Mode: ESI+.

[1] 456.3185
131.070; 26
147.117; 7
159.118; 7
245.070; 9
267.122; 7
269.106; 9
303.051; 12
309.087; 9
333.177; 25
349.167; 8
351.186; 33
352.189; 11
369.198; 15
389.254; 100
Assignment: Ion C21H46NO9+, likely [M+NH4]+ of C21H42O9; structure open. This scan alone may not settle the call. RT = 286 s.
Fragment ions: 389.254 = C20H37O7+ (loss of CH9NO2); 159.118 = C12H15+; 147.117 = C11H15+; 131.070 = C6H11O3+

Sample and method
Organism: Mus musculus
Mass spectrometer: maXis
Preparation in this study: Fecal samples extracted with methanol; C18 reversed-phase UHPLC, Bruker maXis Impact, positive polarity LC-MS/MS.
Extract: methanol
Material: feces
Method: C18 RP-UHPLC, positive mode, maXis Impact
Title: SEED Mouse Fecal
Repository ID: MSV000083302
